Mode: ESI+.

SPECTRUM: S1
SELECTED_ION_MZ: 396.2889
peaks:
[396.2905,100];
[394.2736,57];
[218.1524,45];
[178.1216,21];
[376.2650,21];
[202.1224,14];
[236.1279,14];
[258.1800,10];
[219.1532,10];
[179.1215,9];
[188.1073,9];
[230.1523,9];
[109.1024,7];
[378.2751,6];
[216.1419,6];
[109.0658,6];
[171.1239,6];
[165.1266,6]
Ion formula probably C26H38NO2+. Retention 367 s.

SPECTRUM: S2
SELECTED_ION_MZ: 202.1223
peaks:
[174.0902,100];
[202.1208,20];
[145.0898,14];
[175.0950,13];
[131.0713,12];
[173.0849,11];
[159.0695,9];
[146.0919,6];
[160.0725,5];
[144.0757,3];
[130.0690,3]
Precursor loses C2H4 to 174.0902. Formula candidates: C13H16NO+, score 0.87. Top candidate: [M+H]+ of C13H15NO. Retention 372 s.

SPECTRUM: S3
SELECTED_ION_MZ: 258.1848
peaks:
[174.0907,100] (C11H12NO+ (C6H12 lost));
[202.1216,77];
[160.0754,28] (C10H10NO+ (C7H14 lost));
[188.1052,27] (C12H14NO+ (C5H10 lost));
[122.0596,22] (C7H8NO+);
[150.0905,16] (C9H12NO+);
[214.1218,16] (C14H16NO+ (C3H8 lost));
[203.1272,13];
[186.0907,12] (C12H12NO+ (C5H12 lost));
[258.1853,11] (C17H24NO+ precursor);
[175.0961,11];
[228.1370,11] (C15H18NO+ (C2H6 lost));
[164.1054,11] (C10H14NO+ (C7H10 lost));
[159.0688,10];
[215.1308,9];
[189.1137,9];
[173.0845,8];
[146.0968,8] (C10H12N+)
Likely formula C17H23NO ([M+H]+, ion C17H24NO+). Estimated probability 0.81. Retention 368 s.

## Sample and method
Source given for the study: food metagenome
MS platform: maXis
Preparation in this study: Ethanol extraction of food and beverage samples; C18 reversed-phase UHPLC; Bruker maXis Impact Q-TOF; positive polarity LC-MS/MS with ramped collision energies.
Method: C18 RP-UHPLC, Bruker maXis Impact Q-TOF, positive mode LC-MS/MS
Extract: ethanol
Material: food and beverage
Dataset: Global Foodomics dataset 3500
